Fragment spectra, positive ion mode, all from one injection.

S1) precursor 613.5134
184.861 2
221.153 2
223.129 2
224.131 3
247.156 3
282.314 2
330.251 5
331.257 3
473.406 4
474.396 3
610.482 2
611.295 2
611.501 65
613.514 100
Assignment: Ranked ion formulas (unconfirmed): C35H69N2O6+, score 0.15. RT = 863 s

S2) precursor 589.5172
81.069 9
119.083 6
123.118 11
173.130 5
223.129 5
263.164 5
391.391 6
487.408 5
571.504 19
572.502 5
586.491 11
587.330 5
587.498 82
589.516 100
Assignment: Ion formula probably C38H69O4+. This scan alone may not settle the call. RT = 863 s

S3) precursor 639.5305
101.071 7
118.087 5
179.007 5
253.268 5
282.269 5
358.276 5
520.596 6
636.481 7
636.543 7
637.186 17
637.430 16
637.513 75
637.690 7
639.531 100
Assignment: Low-mass fragments fit 118.087 C5H12NO2+, 101.071 C4H9N2O+. RT = 863 s

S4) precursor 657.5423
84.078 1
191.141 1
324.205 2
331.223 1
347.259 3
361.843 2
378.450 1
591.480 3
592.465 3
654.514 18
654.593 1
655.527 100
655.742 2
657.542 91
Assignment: Likely inorganic or metal-containing ion. RT = 864 s

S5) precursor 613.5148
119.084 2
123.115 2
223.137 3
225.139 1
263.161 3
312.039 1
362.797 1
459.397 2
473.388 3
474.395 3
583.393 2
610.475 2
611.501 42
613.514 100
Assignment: Ion formula probably C40H69O4+. This scan alone may not settle the call. RT = 865 s

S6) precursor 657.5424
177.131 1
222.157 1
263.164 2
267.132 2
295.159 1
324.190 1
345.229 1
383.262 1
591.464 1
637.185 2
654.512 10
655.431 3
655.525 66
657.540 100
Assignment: Ion formula probably C40H74NaO5+. This scan alone may not settle the call. RT = 867 s

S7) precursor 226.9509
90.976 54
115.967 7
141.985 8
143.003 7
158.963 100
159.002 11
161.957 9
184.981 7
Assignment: Likely inorganic or metal-containing ion. RT = 867 s

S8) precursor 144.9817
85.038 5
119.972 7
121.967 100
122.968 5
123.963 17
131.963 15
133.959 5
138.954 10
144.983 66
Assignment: Likely inorganic or metal-containing ion. RT = 868 s

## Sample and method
Organism or sample type: Mus musculus
Mass spectrometer: maXis
Preparation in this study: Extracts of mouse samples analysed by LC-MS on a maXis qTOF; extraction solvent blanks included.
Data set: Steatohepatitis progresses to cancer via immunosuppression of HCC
Tags: HCC, NAFLD, NASH
MassIVE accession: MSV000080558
